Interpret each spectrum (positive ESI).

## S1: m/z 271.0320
80.051[5] / 91.055[6] C7H7+ / 92.049[39] C6H6N+ from *c1ccc(N)cc1 / 95.085[7] C7H11+ / 107.086[7] / 108.045[100] C6H6NO+ / 109.046[9] / 116.028[13] C3H6N3S+ / 119.085[7] / 120.081[6] C8H10N+ / 131.085[8] / 135.083[5] / 144.082[8] / 147.055[7] C8H7N2O+ / 148.036[9] / 156.012[43] C6H6NO2S+ from *S(=O)(=O)c1ccc(N)cc1 / 156.058[6] C6H10N3S+ / 157.019[10] / 158.005[5] / 158.072[5] C9H8N3+ / 163.111[7] / 172.051[7] C9H6N3O+ loss of H5NOS2 / 179.103[7] / 184.054[6] C7H10N3OS+ loss of C2HNOS / 202.060[63] / 203.062[8] / 205.098[5] / 208.087[6] / 209.108[9] / 220.072[7] / 228.042[29] / 229.042[6] / 230.063[8] / 246.053[14] / 255.052[5] / 255.114[6]
-> Likely sulfamethizole, Cc1nnc(NS(=O)(=O)c2ccc(N)cc2)s1 (C9H10N4O2S2, [M+H]+). Class: Benzene and substituted derivatives. RT = 2.7 min.
Structure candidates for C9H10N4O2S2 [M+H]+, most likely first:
89% sulfamethizole, Cc1nnc(NS(=O)(=O)c2ccc(N)cc2)s1
11% none of these

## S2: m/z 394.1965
116.072[18] C5H10NO2+ / 120.081[100] C8H10N+ / 136.052[17] / 136.076[90] C8H10NO+ / 143.081[28] C6H11N2O2+ / 148.106[18] / 149.029[15] / 151.036[14] C3H7N2O5+ / 156.081[17] C11H10N+ / 161.075[14] / 183.113[28] C9H15N2O2+ / 187.143[14] C9H19N2O2+ / 189.089[18] / 190.053[20] / 201.121[15] / 203.076[16] / 209.056[18] C9H9N2O4+ / 211.111[24] C15H15O+ / 216.091[19] / 225.078[14] / 231.116[21] C18H15+ / 232.109[14] / 233.099[22] / 234.111[43] C13H16NO3+ / 235.119[25] / 241.140[20] C8H21N2O6+ / 247.128[19] C10H19N2O5+ / 249.122[23] C13H17N2O3+ / 249.159[17] C14H21N2O2+ / 279.134[21] C14H19N2O4+ / 285.193[17] / 288.790[16] / 293.132[22] / 300.107[17] / 377.160[19] / 392.167[19]
-> Best ion formula, uncertain: C19H28N3O6+. This scan alone may not settle the call. RT = 2.7 min.
Structure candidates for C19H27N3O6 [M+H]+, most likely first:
10% Glu-Val-Phe, CC(C)C(NC(=O)C(N)CCC(=O)O)C(=O)NC(Cc1ccccc1)C(=O)O
3% Val-Glu-Phe, CC(C)C(N)C(=O)NC(CCC(=O)O)C(=O)NC(Cc1ccccc1)C(=O)O
3% Glu-Phe-Val, CC(C)C(NC(=O)C(Cc1ccccc1)NC(=O)C(N)CCC(=O)O)C(=O)O
84% none of these

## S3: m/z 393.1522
86.096[2] / 120.080[3] / 136.076[2] / 204.089[6] / 216.088[100] / 217.091[12] / 218.102[5] / 225.067[2] / 229.093[4] / 230.103[12] / 240.088[43] / 241.095[7] / 242.100[2] / 246.099[14] / 258.096[4] / 268.083[11] / 272.113[8] / 279.132[7] / 283.092[3] / 300.110[51] C14H14N5O3+ loss of C2H7NO3 / 301.110[9] / 361.128[4] / 393.151[3] C16H21N6O6+ precursor
-> Tentatively COC(=O)NC(C(=O)OC)C(O)Cc1c(C)nc2n(C)c3nc[nH]c3c(=O)n12 (C16H20N6O6, [M+H]+). Class: Carboxylic acids and derivatives. RT = 2.8 min.
Structure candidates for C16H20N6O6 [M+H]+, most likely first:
65% COC(=O)NC(C(=O)OC)C(O)Cc1c(C)nc2n(C)c3nc[nH]c3c(=O)n12
3% COC(=O)NC(CC(O)c1c(C)nc2n(C)c3nc[nH]c3c(=O)n12)C(=O)OC (in silico)
32% none of these

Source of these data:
Species: Mus musculus
Mass spectrometer: maXis
Time: d1 before treatment
Treatment stage: Pre-treatment
Treatment: pHMO in drinking water
Material: feces
Method: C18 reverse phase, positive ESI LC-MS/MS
Keywords: Metabolomics
